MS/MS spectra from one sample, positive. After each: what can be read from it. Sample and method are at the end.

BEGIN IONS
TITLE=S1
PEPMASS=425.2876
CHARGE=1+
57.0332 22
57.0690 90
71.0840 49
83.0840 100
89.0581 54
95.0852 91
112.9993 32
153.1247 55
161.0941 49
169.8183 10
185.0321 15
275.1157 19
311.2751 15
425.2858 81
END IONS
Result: Low-mass fragments fit 95.0852 C7H11+, 57.0690 C4H9+, 57.0332 C3H5O+. RT 295 s.

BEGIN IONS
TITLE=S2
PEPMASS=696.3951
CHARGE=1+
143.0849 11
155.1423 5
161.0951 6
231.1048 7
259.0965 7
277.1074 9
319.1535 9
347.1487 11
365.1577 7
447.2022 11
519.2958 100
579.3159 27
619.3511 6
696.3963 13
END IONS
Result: Tentatively CC=C(C)C(=O)OC1C(C)=C2C(C1OC(=O)CCCCCCC)C(C)(OC(=O)CCC)CC(OC(=O)CCC)C1(O)C2OC(=O)C1(C)O or a related isomer (C36H54O12, [M+NH4]+). RT 294 s.
Fragment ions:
143.0849 C11H11+
155.1423 C10H19O+
161.0951 C11H13O+
259.0965 C15H15O4+
277.1074 C15H17O5+
319.1535 C18H23O5+
347.1487 C19H23O6+
365.1577 C19H25O7+
447.2022 C24H31O8+
519.2958 C29H43O8+
579.3159 C31H47O10+
696.3963 C36H58NO12+ (precursor)
Structure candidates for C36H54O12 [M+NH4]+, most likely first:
CC=C(C)C(=O)OC1C(C)=C2C(C1OC(=O)CCCCCCC)C(C)(OC(=O)CCC)CC(OC(=O)CCC)C1(O)C2OC(=O)C1(C)O (8%)
CC=C(C)C(=O)OC1C(C)=C2C(C1OC(=O)CCCCCCCCC)C(C)(OC(C)=O)CC(OC(=O)CCC)C1(O)C2OC(=O)C1(C)O (in silico) (5%)
CC=C(C)C(=O)OC1C(C)=C2C(C1OC(=O)CCCCC(C)CC)C(C)(OC(C)=O)CC(OC(=O)C(C)CC)C1(O)C2OC(=O)C1(C)O (3%)
not listed (84%)

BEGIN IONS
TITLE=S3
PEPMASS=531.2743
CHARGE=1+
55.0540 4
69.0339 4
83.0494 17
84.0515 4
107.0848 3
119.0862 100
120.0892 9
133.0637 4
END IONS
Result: Ion formula probably C33H39O6+. This ion alone may not settle the call. RT 291 s.
Fragment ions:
55.0540 C4H7+
83.0494 C5H7O+
119.0862 C9H11+
133.0637 C9H9O+

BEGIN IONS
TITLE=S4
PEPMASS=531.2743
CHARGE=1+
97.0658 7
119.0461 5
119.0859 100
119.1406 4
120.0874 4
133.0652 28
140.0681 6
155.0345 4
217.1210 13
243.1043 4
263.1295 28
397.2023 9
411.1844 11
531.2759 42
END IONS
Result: Ion formula probably C33H39O6+. This ion alone may not settle the call. RT 291 s.
Fragment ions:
119.0859 C9H11+
133.0652 C9H9O+
155.0345 C7H7O4+
217.1210 C14H17O2+
531.2759 C33H39O6+ (precursor)

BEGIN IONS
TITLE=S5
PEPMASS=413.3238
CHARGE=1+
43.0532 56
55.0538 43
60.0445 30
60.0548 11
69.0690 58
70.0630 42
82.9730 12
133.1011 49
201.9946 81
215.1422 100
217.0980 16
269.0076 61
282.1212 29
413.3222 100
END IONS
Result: Ion formula probably C22H46NaO5+. A better scan would help confirm this. RT 281 s.

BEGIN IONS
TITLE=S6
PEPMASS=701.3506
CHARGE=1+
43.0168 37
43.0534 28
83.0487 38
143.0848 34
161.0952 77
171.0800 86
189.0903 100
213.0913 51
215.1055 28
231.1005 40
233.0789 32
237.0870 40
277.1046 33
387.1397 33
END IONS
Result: Ion formula probably C36H54NaO12+. A better scan would help confirm this. RT 295 s.
Fragment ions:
43.0168 C2H3O+
43.0534 C3H7+
83.0487 C5H7O+
143.0848 C11H11+
161.0952 C11H13O+
171.0800 C12H11O+
189.0903 C12H13O2+
213.0913 C14H13O2+
215.1055 C14H15O2+
231.1005 C14H15O3+
233.0789 C11H14NaO4+
237.0870 C14H14NaO2+
277.1046 C13H18NaO5+
387.1397 C19H24NaO7+

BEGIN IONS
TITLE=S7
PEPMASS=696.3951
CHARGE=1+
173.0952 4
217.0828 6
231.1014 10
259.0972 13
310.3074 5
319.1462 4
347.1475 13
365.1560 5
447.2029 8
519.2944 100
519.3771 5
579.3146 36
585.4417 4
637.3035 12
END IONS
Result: Tentatively CC=C(C)C(=O)OC1C(C)=C2C(C1OC(=O)CCCCCCC)C(C)(OC(=O)CCC)CC(OC(=O)CCC)C1(O)C2OC(=O)C1(C)O or a related isomer (C36H54O12, [M+NH4]+). RT 296 s.
Fragment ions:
231.1014 C14H15O3+
347.1475 C19H23O6+
519.2944 C29H43O8+
579.3146 C31H47O10+
Structure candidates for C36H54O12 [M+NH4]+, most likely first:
CC=C(C)C(=O)OC1C(C)=C2C(C1OC(=O)CCCCCCC)C(C)(OC(=O)CCC)CC(OC(=O)CCC)C1(O)C2OC(=O)C1(C)O (8%)
CC=C(C)C(=O)OC1C(C)=C2C(C1OC(=O)CCCCCCCCC)C(C)(OC(C)=O)CC(OC(=O)CCC)C1(O)C2OC(=O)C1(C)O (in silico) (5%)
CC=C(C)C(=O)OC1C(C)=C2C(C1OC(=O)CCCCC(C)CC)C(C)(OC(C)=O)CC(OC(=O)C(C)CC)C1(O)C2OC(=O)C1(C)O (3%)
not listed (84%)

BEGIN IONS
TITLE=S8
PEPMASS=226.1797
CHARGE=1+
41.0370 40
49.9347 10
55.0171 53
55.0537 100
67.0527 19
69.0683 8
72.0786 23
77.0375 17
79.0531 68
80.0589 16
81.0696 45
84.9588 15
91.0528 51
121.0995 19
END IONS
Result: Ion formula C13H24NO2+; adduct and structure open. A better scan would help confirm this. RT 297 s.
Fragment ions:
55.0171 C3H3O+
55.0537 C4H7+
77.0375 C6H5+
79.0531 C6H7+
81.0696 C6H9+

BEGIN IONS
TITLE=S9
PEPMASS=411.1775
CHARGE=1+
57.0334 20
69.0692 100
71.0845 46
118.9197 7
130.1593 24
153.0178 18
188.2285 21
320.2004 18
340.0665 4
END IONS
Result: Ion formula probably C22H28NaO6+. RT 283 s.
Fragment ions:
57.0334 C3H5O+
69.0692 C5H9+
71.0845 C5H11+
153.0178 C7H5O4+
Structure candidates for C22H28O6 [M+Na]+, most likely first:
1-(1,4-dimethoxy-5,8-dioxonaphthalen-2-yl)heptyl propanoate, CCCCCCC(OC(=O)CC)c1cc(OC)c2c(c1OC)C(=O)C=CC2=O (11%)
not listed (89%)

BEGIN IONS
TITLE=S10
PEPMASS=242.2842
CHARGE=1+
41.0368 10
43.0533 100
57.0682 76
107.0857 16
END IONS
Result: Ion formula C16H36N+; adduct and structure open. Class: Organonitrogen compounds. A better scan would help confirm this. RT 298 s.
Fragment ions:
43.0533 C3H7+

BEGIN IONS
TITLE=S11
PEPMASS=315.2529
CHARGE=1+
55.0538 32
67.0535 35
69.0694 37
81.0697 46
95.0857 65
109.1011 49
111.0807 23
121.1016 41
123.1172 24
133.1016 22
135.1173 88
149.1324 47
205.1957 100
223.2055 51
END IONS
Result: Ion formula C18H35O4+; adduct and structure open. Class: Glycerolipids. RT 290 s.
Fragment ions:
55.0538 C4H7+
67.0535 C5H7+
69.0694 C5H9+
81.0697 C6H9+
95.0857 C7H11+
109.1011 C8H13+
111.0807 C7H11O+
121.1016 C9H13+
123.1172 C9H15+
133.1016 C10H13+
135.1173 C10H15+
149.1324 C11H17+
223.2055 C15H27O+

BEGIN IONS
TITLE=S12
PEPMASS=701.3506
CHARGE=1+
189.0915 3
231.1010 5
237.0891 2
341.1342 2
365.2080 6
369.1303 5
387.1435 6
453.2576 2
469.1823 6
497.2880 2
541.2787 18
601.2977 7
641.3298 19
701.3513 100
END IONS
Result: Ion C36H54NaO12+, likely [M+Na]+ of C36H54O12; structure open. RT 293 s.
Fragment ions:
189.0915 C12H13O2+
231.1010 C14H15O3+
237.0891 C14H14NaO2+
341.1342 C18H22NaO5+
365.2080 C22H30NaO3+
369.1303 C19H22NaO6+
387.1435 C21H23O7+
469.1823 C24H30NaO8+
541.2787 C31H41O8+
701.3513 C36H54NaO12+ (precursor)
Structure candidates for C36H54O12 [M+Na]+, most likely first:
CC=C(C)C(=O)OC1C(C)=C2C(C1OC(=O)CCCCCCCCC)C(C)(OC(C)=O)CC(OC(=O)CCC)C1(O)C2OC(=O)C1(C)O (in silico) (11%)
CC=C(C)C(=O)OC1C(C)=C2C(C1OC(=O)CCCCCCC)C(C)(OC(=O)CCC)CC(OC(=O)CCC)C1(O)C2OC(=O)C1(C)O (9%)
CC=C(C)C(=O)OC1C(C)=C2C(C1OC(=O)CCCCC(C)CC)C(C)(OC(C)=O)CC(OC(=O)C(C)CC)C1(O)C2OC(=O)C1(C)O (6%)
not listed (74%)

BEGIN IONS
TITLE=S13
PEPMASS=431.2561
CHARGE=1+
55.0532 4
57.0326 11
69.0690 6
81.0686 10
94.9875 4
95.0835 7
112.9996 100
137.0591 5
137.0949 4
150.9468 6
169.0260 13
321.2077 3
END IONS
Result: Ion formula probably C22H40O6P+. This ion alone may not settle the call. RT 278 s.
Fragment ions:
57.0326 C3H5O+
69.0690 C5H9+
112.9996 CH6O4P+
137.0591 C8H9O2+
169.0260 C4H10O5P+

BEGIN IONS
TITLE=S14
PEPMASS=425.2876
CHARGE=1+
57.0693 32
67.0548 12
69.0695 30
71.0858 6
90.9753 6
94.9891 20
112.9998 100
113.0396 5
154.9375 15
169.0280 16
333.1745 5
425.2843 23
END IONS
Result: Low-mass fragments fit 71.0858 C5H11+, 69.0695 C5H9+, 67.0548 C5H7+, 57.0693 C4H9+. Formula candidates: C22H42NaO6+ (score 0.25, explains 73%). RT 293 s.

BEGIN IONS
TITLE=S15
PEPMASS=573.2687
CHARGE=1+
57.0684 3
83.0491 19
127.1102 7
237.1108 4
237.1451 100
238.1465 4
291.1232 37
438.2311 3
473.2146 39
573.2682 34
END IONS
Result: [M+Na]+ of C29H42O10, probably Neohelmanthicin B, CC=C(C)C(=O)OC(c1cc(OC)c2c(c1)OCO2)C(C)OC(=O)C(C)(O)C(C)OC(=O)CCCCCCC. RT 280 s.
Fragment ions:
83.0491 C5H7O+
237.1451 C12H22NaO3+
291.1232 C16H19O5+
573.2682 C29H42NaO10+ (precursor)
Structure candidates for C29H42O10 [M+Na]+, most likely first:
Neohelmanthicin B, CC=C(C)C(=O)OC(c1cc(OC)c2c(c1)OCO2)C(C)OC(=O)C(C)(O)C(C)OC(=O)CCCCCCC (70%)
not listed (30%)

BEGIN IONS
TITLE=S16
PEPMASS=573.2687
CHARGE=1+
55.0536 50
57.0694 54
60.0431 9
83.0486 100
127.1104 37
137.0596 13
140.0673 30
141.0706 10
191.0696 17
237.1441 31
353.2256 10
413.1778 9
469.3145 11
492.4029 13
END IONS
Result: [M+Na]+ of C29H42O10, probably Neohelmanthicin B, CC=C(C)C(=O)OC(c1cc(OC)c2c(c1)OCO2)C(C)OC(=O)C(C)(O)C(C)OC(=O)CCCCCCC. RT 284 s.
Fragment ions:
55.0536 C4H7+
57.0694 C4H9+
83.0486 C5H7O+
137.0596 C8H9O2+
191.0696 C11H11O3+
353.2256 C27H29+
413.1778 C18H30NaO9+
Structure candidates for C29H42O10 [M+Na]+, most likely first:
Neohelmanthicin B, CC=C(C)C(=O)OC(c1cc(OC)c2c(c1)OCO2)C(C)OC(=O)C(C)(O)C(C)OC(=O)CCCCCCC (74%)
not listed (26%)

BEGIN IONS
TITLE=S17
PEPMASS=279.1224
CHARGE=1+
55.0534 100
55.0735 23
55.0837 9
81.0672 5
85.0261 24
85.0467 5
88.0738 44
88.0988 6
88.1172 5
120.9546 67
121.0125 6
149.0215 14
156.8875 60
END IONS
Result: Ion formula probably C15H19O5+. A better scan would help confirm this. Much of the strong signal is not assigned to this ion. RT 282 s.

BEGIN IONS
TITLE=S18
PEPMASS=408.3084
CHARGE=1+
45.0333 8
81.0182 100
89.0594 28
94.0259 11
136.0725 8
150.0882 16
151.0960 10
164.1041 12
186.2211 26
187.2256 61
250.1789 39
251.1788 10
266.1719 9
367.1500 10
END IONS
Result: Low-mass fragments fit 89.0594 C4H9O2+, 45.0333 C2H5O+. Possible markers: 89.0594 (polyethylene glycol unit). RT 297 s.

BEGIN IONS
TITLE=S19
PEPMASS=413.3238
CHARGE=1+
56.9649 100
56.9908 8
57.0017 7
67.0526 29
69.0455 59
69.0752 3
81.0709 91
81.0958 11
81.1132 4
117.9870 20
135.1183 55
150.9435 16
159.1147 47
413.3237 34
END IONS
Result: Ion formula probably C22H46NaO5+. A better scan would help confirm this. RT 279 s.

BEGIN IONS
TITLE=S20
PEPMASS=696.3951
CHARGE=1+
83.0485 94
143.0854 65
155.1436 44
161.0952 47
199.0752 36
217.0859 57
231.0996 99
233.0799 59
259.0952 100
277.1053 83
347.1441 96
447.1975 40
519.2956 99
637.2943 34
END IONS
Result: Ion C36H58NO12+, likely [M+NH4]+ of C36H54O12; structure open. RT 296 s.
Fragment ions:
83.0485 C5H7O+
143.0854 C11H11+
155.1436 C10H19O+
161.0952 C11H13O+
199.0752 C13H11O2+
217.0859 C13H13O3+
233.0799 C13H13O4+
259.0952 C15H15O4+
277.1053 C15H17O5+
519.2956 C29H43O8+
Structure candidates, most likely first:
CC=C(C)C(=O)OC1C(C)=C2C(C1OC(=O)CCCCCCC)C(C)(OC(=O)CCC)CC(OC(=O)CCC)C1(O)C2OC(=O)C1(C)O as [M+NH4]+ (20%)
CC=C(C)C(=O)OC1C(C)=C2C(C1OC(=O)CCCCCCC)C(C)(OC(C)=O)CC(O)C1(OC(=O)CCCCC)C2OC(=O)C1(C)O as [M+NH4]+ (4%)
CC=C(C)C(=O)OC1C(C)=C2C(C1OC(=O)CCCCC(C)CC)C(C)(OC(C)=O)CC(OC(=O)C(C)CC)C1(O)C2OC(=O)C1(C)O as [M+NH4]+ (4%)
CC=C(C)C(=O)OC1C(C)=C2C(C1OC(=O)CCCCCCC)C(C)(OC(C)=O)CC(OC(=O)CCCCCN)C1(O)C2OC(O)C1(C)O as [M+H]+ (3%)
not listed (69%)

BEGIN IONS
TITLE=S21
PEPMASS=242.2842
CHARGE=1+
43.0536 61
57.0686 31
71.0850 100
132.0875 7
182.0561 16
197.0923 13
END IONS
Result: Ion formula C16H36N+; adduct and structure open. A better scan would help confirm this. RT 281 s.
Fragment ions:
43.0536 C3H7+
71.0850 C5H11+

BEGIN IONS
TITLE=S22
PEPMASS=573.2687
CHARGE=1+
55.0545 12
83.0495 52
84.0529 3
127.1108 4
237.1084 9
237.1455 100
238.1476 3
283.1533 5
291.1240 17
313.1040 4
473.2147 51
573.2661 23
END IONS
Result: [M+Na]+ of C29H42O10, probably Neohelmanthicin B, CC=C(C)C(=O)OC(c1cc(OC)c2c(c1)OCO2)C(C)OC(=O)C(C)(O)C(C)OC(=O)CCCCCCC. RT 279 s.
Fragment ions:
55.0545 C4H7+
83.0495 C5H7O+
237.1084 C11H18NaO4+
237.1455 C12H22NaO3+
283.1533 C15H23O5+
573.2661 C29H42NaO10+ (precursor)
Structure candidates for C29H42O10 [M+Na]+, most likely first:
Neohelmanthicin B, CC=C(C)C(=O)OC(c1cc(OC)c2c(c1)OCO2)C(C)OC(=O)C(C)(O)C(C)OC(=O)CCCCCCC (71%)
not listed (29%)

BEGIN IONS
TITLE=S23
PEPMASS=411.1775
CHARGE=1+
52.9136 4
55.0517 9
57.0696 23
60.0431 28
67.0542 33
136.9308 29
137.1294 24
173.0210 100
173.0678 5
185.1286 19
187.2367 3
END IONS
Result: Ion formula probably C22H28NaO6+. RT 280 s.
Fragment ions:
57.0696 C4H9+
67.0542 C5H7+
173.0210 C8H6NaO3+

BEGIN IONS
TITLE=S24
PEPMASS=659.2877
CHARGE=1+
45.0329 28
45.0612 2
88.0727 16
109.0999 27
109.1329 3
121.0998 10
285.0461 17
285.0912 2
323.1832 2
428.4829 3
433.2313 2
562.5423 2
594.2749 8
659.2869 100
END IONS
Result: Ion formula probably C31H48KN4O7S+. RT 298 s.

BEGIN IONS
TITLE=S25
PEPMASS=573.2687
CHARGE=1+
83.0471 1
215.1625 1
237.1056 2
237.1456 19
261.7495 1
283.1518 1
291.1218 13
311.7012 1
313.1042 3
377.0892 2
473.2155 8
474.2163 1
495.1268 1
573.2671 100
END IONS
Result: Tentatively Neohelmanthicin B, CC=C(C)C(=O)OC(c1cc(OC)c2c(c1)OCO2)C(C)OC(=O)C(C)(O)C(C)OC(=O)CCCCCCC (C29H42O10, [M+Na]+). RT 280 s.
Fragment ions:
83.0471 C3H8NaO+
237.1456 C12H22NaO3+
283.1518 C13H24NaO5+
291.1218 C16H19O5+
313.1042 C16H18NaO5+
573.2671 C29H42NaO10+ (precursor)
Structure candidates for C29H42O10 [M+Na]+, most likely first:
Neohelmanthicin B, CC=C(C)C(=O)OC(c1cc(OC)c2c(c1)OCO2)C(C)OC(=O)C(C)(O)C(C)OC(=O)CCCCCCC (68%)
not listed (32%)

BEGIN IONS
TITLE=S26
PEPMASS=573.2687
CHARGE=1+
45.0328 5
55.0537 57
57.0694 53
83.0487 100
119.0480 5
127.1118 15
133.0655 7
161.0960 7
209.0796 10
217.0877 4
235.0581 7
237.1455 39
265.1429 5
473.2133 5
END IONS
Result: [M+Na]+ of C29H42O10, probably Neohelmanthicin B, CC=C(C)C(=O)OC(c1cc(OC)c2c(c1)OCO2)C(C)OC(=O)C(C)(O)C(C)OC(=O)CCCCCCC. RT 277 s.
Fragment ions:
45.0328 C2H5O+
55.0537 C4H7+
57.0694 C4H9+
83.0487 C5H7O+
119.0480 C8H7O+
127.1118 C8H15O+
133.0655 C9H9O+
161.0960 C11H13O+
209.0796 C11H13O4+
235.0581 C10H12NaO5+
237.1455 C12H22NaO3+
265.1429 C15H21O4+
473.2133 C24H34NaO8+
Structure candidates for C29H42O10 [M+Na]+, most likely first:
Neohelmanthicin B, CC=C(C)C(=O)OC(c1cc(OC)c2c(c1)OCO2)C(C)OC(=O)C(C)(O)C(C)OC(=O)CCCCCCC (75%)
not listed (25%)

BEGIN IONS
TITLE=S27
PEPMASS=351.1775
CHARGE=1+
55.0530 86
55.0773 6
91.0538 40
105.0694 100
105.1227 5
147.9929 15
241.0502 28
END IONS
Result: Ion C17H28NaO6+, likely [M+Na]+ of C17H28O6; structure open. A better scan would help confirm this. RT 278 s.
Fragment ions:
91.0538 C7H7+
105.0694 C8H9+

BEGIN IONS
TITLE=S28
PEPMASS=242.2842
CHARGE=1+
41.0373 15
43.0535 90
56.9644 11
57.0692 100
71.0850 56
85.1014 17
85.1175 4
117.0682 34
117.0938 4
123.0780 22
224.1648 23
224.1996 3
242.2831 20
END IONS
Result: Ion formula C16H36N+; adduct and structure open. A better scan would help confirm this. RT 298 s.
Fragment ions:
43.0535 C3H7+
57.0692 C4H9+
71.0850 C5H11+
85.1014 C6H13+
242.2831 C16H36N+ (precursor)

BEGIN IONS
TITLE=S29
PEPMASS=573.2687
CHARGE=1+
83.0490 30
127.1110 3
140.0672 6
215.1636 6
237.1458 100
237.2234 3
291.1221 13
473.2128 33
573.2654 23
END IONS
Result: [M+Na]+ of C29H42O10, probably Neohelmanthicin B, CC=C(C)C(=O)OC(c1cc(OC)c2c(c1)OCO2)C(C)OC(=O)C(C)(O)C(C)OC(=O)CCCCCCC. RT 284 s.
Fragment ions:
83.0490 C5H7O+
215.1636 C12H23O3+
237.1458 C12H22NaO3+
291.1221 C16H19O5+
473.2128 C24H34NaO8+
573.2654 C29H42NaO10+ (precursor)
Structure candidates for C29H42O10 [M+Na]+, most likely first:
Neohelmanthicin B, CC=C(C)C(=O)OC(c1cc(OC)c2c(c1)OCO2)C(C)OC(=O)C(C)(O)C(C)OC(=O)CCCCCCC (71%)
not listed (29%)

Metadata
Organism or sample type: Thapsia garganica
Preparation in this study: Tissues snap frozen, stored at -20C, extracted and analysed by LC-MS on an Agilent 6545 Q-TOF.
Title: Thapsia Chemical Defense
MassIVE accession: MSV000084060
